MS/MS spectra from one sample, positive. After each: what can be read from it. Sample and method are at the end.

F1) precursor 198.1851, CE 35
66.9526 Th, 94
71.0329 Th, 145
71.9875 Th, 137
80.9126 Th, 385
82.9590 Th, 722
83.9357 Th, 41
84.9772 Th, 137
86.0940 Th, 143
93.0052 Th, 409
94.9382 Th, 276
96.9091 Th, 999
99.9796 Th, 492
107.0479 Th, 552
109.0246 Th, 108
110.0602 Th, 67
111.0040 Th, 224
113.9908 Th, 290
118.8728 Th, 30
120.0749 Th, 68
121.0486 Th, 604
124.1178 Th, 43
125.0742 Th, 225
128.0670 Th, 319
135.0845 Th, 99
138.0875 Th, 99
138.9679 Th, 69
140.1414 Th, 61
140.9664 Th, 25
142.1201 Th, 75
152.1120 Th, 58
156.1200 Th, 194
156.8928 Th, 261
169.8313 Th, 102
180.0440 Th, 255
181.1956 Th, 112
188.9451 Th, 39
Ion formula probably C12H24NO+. Some main peaks are unassigned, so the spectrum may be mixed. tR 522 s.

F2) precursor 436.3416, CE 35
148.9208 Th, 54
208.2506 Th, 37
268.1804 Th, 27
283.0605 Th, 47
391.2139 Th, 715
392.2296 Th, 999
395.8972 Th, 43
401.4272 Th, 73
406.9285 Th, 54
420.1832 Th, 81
Ion formula probably C26H46NO4+. Some main peaks are unassigned, so the spectrum may be mixed. tR 509 s.

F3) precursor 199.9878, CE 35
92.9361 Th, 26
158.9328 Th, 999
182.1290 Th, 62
Likely inorganic or metal-containing ion. A better scan would help confirm this. Estimated probability 0.78. tR 551 s.

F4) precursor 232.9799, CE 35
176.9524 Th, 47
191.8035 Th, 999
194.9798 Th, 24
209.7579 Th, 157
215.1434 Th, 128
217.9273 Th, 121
Likely inorganic or metal-containing ion. Estimated probability 0.80. tR 496 s.

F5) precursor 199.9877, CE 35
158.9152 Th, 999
Likely inorganic or metal-containing ion. A better scan would help confirm this. Estimated probability 0.78. tR 525 s.

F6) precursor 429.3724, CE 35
132.9937 Th, 58
134.9772 Th, 54
149.0200 Th, 34
151.0656 Th, 31
158.9398 Th, 65
163.0159 Th, 82
174.9298 Th, 32
176.9156 Th, 75
217.1150 Th, 40
219.1147 Th, 49
229.2044 Th, 78
233.2550 Th, 72
235.2456 Th, 107
239.1398 Th, 31
245.0636 Th, 40
253.1334 Th, 46
261.1609 Th, 54
271.2394 Th, 89
289.3350 Th, 86
295.3294 Th, 105
313.2309 Th, 80
317.3573 Th, 28
341.3683 Th, 34
351.3914 Th, 46
365.2498 Th, 37
383.3688 Th, 140 = C28H47+ (loss of CH2O2)
384.2628 Th, 59
385.7254 Th, 65
387.9375 Th, 106
393.4500 Th, 490
395.6987 Th, 49
403.0518 Th, 58
406.2200 Th, 40
408.8065 Th, 56
410.4898 Th, 164
411.3626 Th, 999 = C29H47O+ (loss of H2O)
Ion formula probably C29H49O2+. Estimated probability 0.65. tR 535 s.

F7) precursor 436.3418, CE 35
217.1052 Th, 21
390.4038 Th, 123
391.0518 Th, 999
Ion formula probably C26H46NO4+. Some main peaks are unassigned, so the spectrum may be mixed. tR 527 s.

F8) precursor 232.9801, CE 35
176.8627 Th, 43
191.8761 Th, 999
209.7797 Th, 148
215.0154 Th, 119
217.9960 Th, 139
Likely inorganic or metal-containing ion. Estimated probability 0.80. tR 538 s.

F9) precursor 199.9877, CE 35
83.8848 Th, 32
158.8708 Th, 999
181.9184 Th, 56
Likely inorganic or metal-containing ion. Estimated probability 0.65. tR 499 s.

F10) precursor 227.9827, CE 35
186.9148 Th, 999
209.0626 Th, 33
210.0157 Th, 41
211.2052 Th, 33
Likely inorganic or metal-containing ion. A better scan would help confirm this. Estimated probability 0.78. tR 525 s.

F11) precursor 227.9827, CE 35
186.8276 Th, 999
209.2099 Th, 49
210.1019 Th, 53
Likely inorganic or metal-containing ion. Estimated probability 0.65. tR 499 s.

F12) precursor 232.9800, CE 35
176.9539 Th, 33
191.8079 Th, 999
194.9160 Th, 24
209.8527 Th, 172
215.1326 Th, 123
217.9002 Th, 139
Likely inorganic or metal-containing ion. Estimated probability 0.80. tR 534 s.

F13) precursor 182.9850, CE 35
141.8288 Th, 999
Likely inorganic or metal-containing ion. A better scan would help confirm this. Estimated probability 0.78. tR 544 s.

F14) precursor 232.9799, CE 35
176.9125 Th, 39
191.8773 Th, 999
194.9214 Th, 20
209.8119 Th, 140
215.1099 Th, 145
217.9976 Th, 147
Likely inorganic or metal-containing ion. A better scan would help confirm this. Estimated probability 0.78. tR 506 s.

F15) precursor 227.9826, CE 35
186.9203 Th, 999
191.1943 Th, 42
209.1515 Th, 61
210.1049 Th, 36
Likely inorganic or metal-containing ion. A better scan would help confirm this. Estimated probability 0.78. tR 528 s.

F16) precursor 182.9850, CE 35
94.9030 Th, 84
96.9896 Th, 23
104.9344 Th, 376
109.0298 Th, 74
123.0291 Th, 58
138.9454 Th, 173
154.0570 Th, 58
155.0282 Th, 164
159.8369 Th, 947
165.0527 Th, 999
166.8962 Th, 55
Likely inorganic or metal-containing ion. A better scan would help confirm this. Estimated probability 0.78. tR 518 s.

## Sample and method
MS platform: LTQ-FT (Thermo Fisher Scientific)
Sample metadata: a blank or control run
Project: LC-MS analysis of parsley
